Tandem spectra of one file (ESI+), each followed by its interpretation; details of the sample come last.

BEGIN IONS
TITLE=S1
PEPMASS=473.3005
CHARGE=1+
70.066 20 C4H8N+
72.081 33 C4H10N+
84.045 9 C4H6NO+
84.081 10 C5H10N+
86.097 100 C5H12N+
87.100 4
102.055 6 C4H8NO2+
116.071 5 C5H10NO2+
120.081 6 C8H10N+
129.102 10 C6H13N2O+
130.086 3
132.102 11 C6H14NO2+
136.076 3
140.068 4
143.118 3
185.165 29 C10H21N2O+
197.129 14 C10H17N2O2+
199.181 4
201.123 5 C9H17N2O3+
206.118 8 C12H16NO2+
213.160 15 C11H21N2O2+
215.139 4 C10H19N2O3+
229.119 5 C10H17N2O4+
231.171 3
242.150 5 C11H20N3O3+
243.134 30 C11H19N2O4+
244.137 2
261.145 6 C11H21N2O5+
342.204 3
END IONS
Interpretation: Ion C22H41N4O7+, likely [M+H]+ of C22H40N4O7; structure open. Confidence 0.72. Retention 2.5 min.

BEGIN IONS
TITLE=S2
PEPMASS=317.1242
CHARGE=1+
70.065 8 C4H8N+
72.081 5 C4H10N+
84.081 17 C5H10N+
85.065 2
86.097 14 C5H12N+
95.086 3
107.049 3
109.101 4 C8H13+
116.071 3
120.081 2
129.055 3
130.086 9 C6H12NO2+ (loss of C9H5N3O2)
132.081 6 C9H10N+ (loss of C6H7N3O4)
135.081 2
144.081 12 C10H10N+ (loss of C5H7N3O4)
149.060 12 C9H9O2+ (loss of C6H8N4O2)
149.096 2
150.063 13
158.118 9
159.092 30 C10H11N2+ (loss of C5H6N2O4)
161.096 9
165.091 5 C10H13O2+ (loss of C5H4N4O2)
170.060 7 C11H8NO+ (loss of C4H9N3O3)
196.087 3
198.102 3
214.099 9 C12H12N3O+ (loss of C3H5NO3)
228.113 17 C13H14N3O+ (loss of C2H3NO3)
229.117 2
268.095 5
271.108 9
274.119 12 C14H16N3O3+ (loss of HNCO)
285.098 11 C14H13N4O3+ (loss of CH4O)
299.113 100 C15H15N4O3+ (loss of H2O)
300.116 21
301.154 17
317.124 8 C15H17N4O4+ precursor
END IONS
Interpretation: Ion C15H17N4O4+, likely [M+H]+ of C15H16N4O4; structure open. A better scan would help confirm this. Confidence 0.72. Retention 2.5 min.

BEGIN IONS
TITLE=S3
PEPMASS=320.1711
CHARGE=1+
69.070 6 C5H9+
70.066 6 C4H8N+
71.050 2
72.081 2
81.070 4 C6H9+
84.081 5 C5H10N+
86.060 5 C4H8NO+
86.097 8 C5H12N+
93.070 2
95.086 5 C7H11+
99.044 3
109.101 4
117.055 8 C5H9O3+
121.101 4
136.062 45 C5H6N5+ (loss of C10H16O3)
146.061 3
148.062 24 C6H6N5+ (loss of C9H16O3)
204.125 100 C10H14N5+ (loss of C5H8O3)
205.128 11
258.146 5
277.118 9
303.097 18
303.169 4
320.171 11 C15H22N5O3+ precursor
END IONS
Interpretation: Ion C15H22N5O3+, likely [M+H]+ of C15H21N5O3; structure open. Confidence 0.94. Retention 2.5 min.
Candidates for C15H21N5O3 [M+H]+, with the chance of each: CC(C)=CCNc1ncnc2c1ncn2C1CC(O)C(CO)O1 0.30 | 5  -Deoxy-deoxyzeatin riboside, CC(C)=CCNc1ncnc2c1ncn2C1OC(C)C(O)C1O 0.04 | something else 0.66

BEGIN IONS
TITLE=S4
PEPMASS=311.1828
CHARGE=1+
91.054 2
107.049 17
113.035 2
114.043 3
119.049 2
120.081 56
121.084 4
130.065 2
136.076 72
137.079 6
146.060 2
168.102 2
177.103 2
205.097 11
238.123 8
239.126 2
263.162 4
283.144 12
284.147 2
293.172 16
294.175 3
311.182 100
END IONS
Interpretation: Precursor loses H2O to 293.172. By mass alone: 120.081 C8H10N+. Retention 2.5 min.

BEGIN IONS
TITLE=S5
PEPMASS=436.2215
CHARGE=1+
70.066 40 C4H8N+
71.086 4
72.081 38 C4H10N+
74.061 18 C3H8NO+
81.070 4
84.045 9 C4H6NO+
84.081 25 C5H10N+
86.097 100 C5H12N+
88.039 3
102.055 3
107.049 5 C7H7O+
109.101 4 C8H13+
110.071 8 C5H8N3+
116.071 11 C5H10NO2+
120.081 19 C8H10N+
126.055 10 C6H8NO2+
129.103 17 C6H13N2O+
130.086 4
132.102 4
136.076 4 C8H10NO+
143.118 15 C7H15N2O+
149.024 13 C8H5O3+
166.086 14 C9H12NO2+
171.113 4
173.130 4
185.165 14 C10H21N2O+
225.123 3
265.087 4 C17H13O3+ (loss of C8H17N3O)
267.137 7
308.223 4
324.189 13
348.123 20 C21H18NO4+ (loss of C4H12N2)
349.127 10
367.098 8
419.196 15 C25H27N2O4+ (loss of NH3)
436.223 41 C25H30N3O4+ precursor
END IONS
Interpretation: Ion C25H30N3O4+, likely [M+H]+ of C25H29N3O4; structure open. A better scan would help confirm this. Confidence 0.81. Retention 2.6 min.
Candidates for C25H29N3O4 [M+H]+, with the chance of each: Cadabicine, O=C1C=Cc2ccc(O)c(c2)Oc2ccc(cc2)C=CC(=O)NCCCNCCCCN1 0.17 | O=C1C=Cc2ccc(cc2)Oc2cc(ccc2O)C=CC(=O)NCCCNCCCCN1 (in silico) 0.05 | something else 0.78

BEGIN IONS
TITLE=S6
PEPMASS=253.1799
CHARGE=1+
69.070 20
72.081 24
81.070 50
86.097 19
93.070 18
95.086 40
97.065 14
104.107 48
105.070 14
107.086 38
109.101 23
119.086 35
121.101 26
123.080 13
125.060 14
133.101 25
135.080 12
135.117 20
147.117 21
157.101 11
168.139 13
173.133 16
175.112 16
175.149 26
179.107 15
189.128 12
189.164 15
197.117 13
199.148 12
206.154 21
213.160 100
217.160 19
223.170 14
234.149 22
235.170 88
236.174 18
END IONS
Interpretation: Precursor loses H2O to 235.170, CH2O to 223.170, 2 H2O to 217.160, CH2O2 + H2O to 189.164. By mass alone: 147.117 C11H15+, 135.117 C10H15+, 133.101 C10H13+, 121.101 C9H13+, 119.086 C9H11+, 109.101 C8H13+, 107.086 C8H11+, 105.070 C8H9+, 104.107 C5H14NO+, 95.086 C7H11+, 93.070 C7H9+, 86.097 C5H12N+, 81.070 C6H9+, 72.081 C4H10N+, 69.070 C5H9+. Retention 2.6 min.

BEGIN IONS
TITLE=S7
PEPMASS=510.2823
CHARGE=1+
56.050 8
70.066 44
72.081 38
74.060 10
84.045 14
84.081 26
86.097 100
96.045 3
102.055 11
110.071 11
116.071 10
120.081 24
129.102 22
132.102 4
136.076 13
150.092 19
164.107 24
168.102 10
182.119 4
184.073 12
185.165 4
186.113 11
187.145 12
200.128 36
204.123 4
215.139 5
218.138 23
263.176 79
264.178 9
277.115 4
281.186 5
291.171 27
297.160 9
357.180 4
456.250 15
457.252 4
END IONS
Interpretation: Precursor loses 3 H2O to 456.250. By mass alone: 120.081 C8H10N+, 116.071 C5H10NO2+, 102.055 C4H8NO2+, 86.097 C5H12N+, 84.081 C5H10N+, 84.045 C4H6NO+, 74.060 C3H8NO+, 72.081 C4H10N+, 70.066 C4H8N+, 56.050 C3H6N+. Retention 2.6 min.

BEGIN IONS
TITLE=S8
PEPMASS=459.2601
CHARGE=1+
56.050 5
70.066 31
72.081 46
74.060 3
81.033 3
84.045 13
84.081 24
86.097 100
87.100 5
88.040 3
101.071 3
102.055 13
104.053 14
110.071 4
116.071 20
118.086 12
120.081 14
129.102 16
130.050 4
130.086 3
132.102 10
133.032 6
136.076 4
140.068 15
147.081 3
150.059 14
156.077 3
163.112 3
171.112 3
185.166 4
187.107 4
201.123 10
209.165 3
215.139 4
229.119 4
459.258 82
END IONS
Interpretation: By mass alone: 120.081 C8H10N+, 118.086 C5H12NO2+, 116.071 C5H10NO2+, 102.055 C4H8NO2+, 86.097 C5H12N+, 84.081 C5H10N+, 84.045 C4H6NO+, 72.081 C4H10N+, 70.066 C4H8N+. Retention 2.6 min.

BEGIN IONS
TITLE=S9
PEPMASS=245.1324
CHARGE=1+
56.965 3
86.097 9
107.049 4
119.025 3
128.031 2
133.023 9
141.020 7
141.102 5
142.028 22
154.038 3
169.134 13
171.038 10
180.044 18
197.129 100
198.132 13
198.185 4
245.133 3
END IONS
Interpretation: Ranked ion formulas (unconfirmed): C11H21N2O2S+ 0.13. Precursor loses CH4S to 197.129. By mass alone: 86.097 C5H12N+. Retention 2.7 min.

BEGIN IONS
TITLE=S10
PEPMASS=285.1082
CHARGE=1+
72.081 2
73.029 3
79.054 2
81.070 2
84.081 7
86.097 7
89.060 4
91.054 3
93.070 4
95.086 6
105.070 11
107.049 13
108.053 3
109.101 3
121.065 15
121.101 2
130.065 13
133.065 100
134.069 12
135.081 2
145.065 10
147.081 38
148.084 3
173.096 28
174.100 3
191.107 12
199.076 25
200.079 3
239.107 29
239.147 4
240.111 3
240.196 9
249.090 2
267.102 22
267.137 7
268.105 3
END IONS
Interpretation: Ranked ion formulas (unconfirmed): C12H17N2O6+ 0.71. The first would be C12H16N2O6 as [M+H]+. Under C12H17N2O6+: fragment formulas: 147.081 C10H11O+, 145.065 C10H9O+, 133.065 C9H9O+, 130.065 C9H8N+, 121.065 C8H9O+, 107.049 C7H7O+, 105.070 C8H9+, 95.086 C7H11+, 86.097 C5H12N+, 84.081 C5H10N+. Retention 2.7 min.

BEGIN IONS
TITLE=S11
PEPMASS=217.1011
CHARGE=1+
69.034 71 C4H5O+ (loss of C5H12N2OS)
70.037 3
72.045 3
86.060 2
98.060 28 C5H8NO+ (loss of C4H9NOS)
102.037 4
110.105 2
114.037 8 C5H8NS+ (loss of C4H9NO2)
129.037 4 C6H9OS+ (loss of C3H8N2O)
132.048 10 C5H10NOS+ (loss of C4H7NO)
134.105 6
140.071 100 C7H10NO2+ (loss of C2H7NS)
141.074 8
146.063 4
149.075 7 C5H13N2OS+ (loss of C4H4O)
152.115 4
155.071 3
173.082 3
217.102 17 C9H17N2O2S+ precursor
END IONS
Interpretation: Ion C9H17N2O2S+, likely [M+H]+ of C9H16N2O2S; structure open. Confidence 0.83. Retention 2.7 min.

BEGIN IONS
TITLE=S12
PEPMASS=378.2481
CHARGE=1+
67.055 8 C5H7+
69.070 10 C5H9+
70.065 10
72.081 46
81.070 24 C6H9+
84.081 9
85.065 27 C5H9O+
86.097 19
89.060 22 C4H9O2+
93.070 11 C7H9+
95.049 12 C6H7O+
95.086 22 C7H11+
97.065 14 C6H9O+
99.080 9 C6H11O+
107.086 11 C8H11+
109.065 11 C7H9O+
109.101 16 C8H13+
111.081 19 C7H11O+
120.081 100
121.084 10
121.101 16 C9H13+
123.117 11 C9H15+
125.096 8 C8H13O+
133.086 12 C6H13O3+
133.101 8 C10H13+
135.080 9 C9H11O+
135.117 9 C10H15+
139.112 9 C9H15O+
149.133 7 C11H17+
219.150 63
220.153 9
247.145 19
289.179 14 C18H25O3+ (loss of H11NO4)
307.189 9 C18H27O4+ (loss of H9NO3)
307.262 7
325.201 7 C18H29O5+ (loss of 2 H2O + NH3)
END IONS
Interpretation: Tentative composition C18H36NO7+. A better scan would help confirm this. Confidence 0.78. Retention 2.7 min.

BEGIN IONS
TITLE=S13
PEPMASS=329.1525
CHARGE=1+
69.034 45 C4H5O+
69.070 4 C5H9+
70.066 9 C4H8N+
71.050 5 C4H7O+
73.029 7 C3H5O2+
81.070 11 C6H9+
84.081 12 C5H10N+
86.060 4 C4H8NO+
86.097 49 C5H12N+
88.040 5 C3H6NO2+
89.060 7
93.070 4 C7H9+
95.086 9 C7H11+
98.984 4
99.055 10 C4H7N2O+
99.081 4 C6H11O+
107.085 4 C8H11+
109.065 4 C7H9O+
111.081 4 C7H11O+
114.037 13 C5H8NS+
121.101 9 C9H13+
123.081 4 C8H11O+
129.037 11 C6H9OS+
130.087 4 C6H12NO2+ (loss of C9H13NO2S)
133.101 5 C10H13+ (loss of C5H12N2O4S)
142.087 17 C7H12NO2+ (loss of C8H13NO2S)
146.117 16 C7H16NO2+ (loss of C8H9NO2S)
157.134 28 C8H17N2O+ (loss of C7H8O3S)
159.059 16 C6H11N2OS+ (loss of C9H14O3)
184.098 11 C9H14NO3+ (loss of C6H11NOS)
185.130 12 C9H17N2O2+ (loss of C6H8O2S)
227.085 8 C10H15N2O2S+ (loss of C5H10O2)
243.116 4 C11H19N2O2S+ (loss of C4H6O2)
243.175 8
275.200 8
329.154 100 C15H25N2O4S+ precursor
END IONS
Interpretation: Tentative composition C15H25N2O4S+. Confidence 0.71. Retention 2.7 min.

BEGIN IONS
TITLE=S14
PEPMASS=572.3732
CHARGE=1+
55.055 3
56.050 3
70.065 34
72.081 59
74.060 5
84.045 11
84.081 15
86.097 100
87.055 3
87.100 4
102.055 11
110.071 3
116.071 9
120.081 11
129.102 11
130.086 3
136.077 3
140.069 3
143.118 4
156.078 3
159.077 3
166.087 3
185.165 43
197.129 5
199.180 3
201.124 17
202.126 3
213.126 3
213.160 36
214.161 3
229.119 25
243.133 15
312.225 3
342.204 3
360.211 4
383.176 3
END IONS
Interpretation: By mass alone: 120.081 C8H10N+, 116.071 C5H10NO2+, 102.055 C4H8NO2+, 86.097 C5H12N+, 84.081 C5H10N+, 84.045 C4H6NO+, 72.081 C4H10N+, 70.065 C4H8N+. Retention 2.8 min.

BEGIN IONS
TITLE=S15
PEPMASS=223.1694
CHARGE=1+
58.066 73
60.081 18
67.055 23 C5H7+ (loss of C9H16O2)
73.029 24 C3H5O2+ (loss of C11H18)
79.054 31 C6H7+ (loss of C8H16O2)
81.070 30 C6H9+ (loss of C8H14O2)
89.060 22
91.054 28 C7H7+ (loss of C7H16O2)
93.070 85 C7H9+ (loss of C7H14O2)
95.086 38 C7H11+ (loss of C7H12O2)
107.086 24 C8H11+ (loss of C6H12O2)
109.102 22 C8H13+ (loss of C6H10O2)
113.964 35
119.049 57 C8H7O+ (loss of C6H16O)
121.065 46 C8H9O+ (loss of C6H14O)
121.101 27 C9H13+ (loss of C5H10O2)
123.080 11 C8H11O+ (loss of C6H12O)
131.086 10
131.974 10
135.044 12
141.959 35
145.101 11 C11H13+ (loss of C3H10O2)
155.975 22
156.982 10
159.970 31
163.039 12
163.148 11 C12H19+ (loss of C2H4O2)
165.055 100
176.981 12
177.956 15
178.123 46
187.148 20 C14H19+ (loss of 2 H2O)
199.997 14
200.973 24
205.159 16 C14H21O+ (loss of H2O)
223.168 25 C14H23O2+ precursor
END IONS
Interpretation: Tentative composition C14H23O2+. Confidence 0.56. Retention 2.8 min.

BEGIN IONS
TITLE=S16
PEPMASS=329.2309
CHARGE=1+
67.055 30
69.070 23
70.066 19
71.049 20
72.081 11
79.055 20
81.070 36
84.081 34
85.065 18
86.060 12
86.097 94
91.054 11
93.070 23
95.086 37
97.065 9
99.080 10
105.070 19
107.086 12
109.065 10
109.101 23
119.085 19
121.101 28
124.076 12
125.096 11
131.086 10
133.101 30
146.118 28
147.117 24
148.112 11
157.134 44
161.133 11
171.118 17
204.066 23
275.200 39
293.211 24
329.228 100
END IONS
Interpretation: Precursor loses 2 H2O to 293.211, 3 H2O to 275.200. By mass alone: 171.118 C13H15+, 161.133 C12H17+, 148.112 C10H14N+, 147.117 C11H15+, 133.101 C10H13+, 131.086 C10H11+, 121.101 C9H13+, 119.085 C9H11+, 109.101 C8H13+, 107.086 C8H11+, 105.070 C8H9+, 95.086 C7H11+, 93.070 C7H9+, 91.054 C7H7+, 86.097 C5H12N+, 86.060 C4H8NO+, 84.081 C5H10N+, 81.070 C6H9+, 79.055 C6H7+, 72.081 C4H10N+, 70.066 C4H8N+, 69.070 C5H9+, 67.055 C5H7+. Retention 2.8 min.

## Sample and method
Source: Mus musculus
Mass spectrometer: Q Exactive
Material: feces
Method: C18 UHPLC, Q Exactive, positive mode
Strain: C57BL/6N
Dataset: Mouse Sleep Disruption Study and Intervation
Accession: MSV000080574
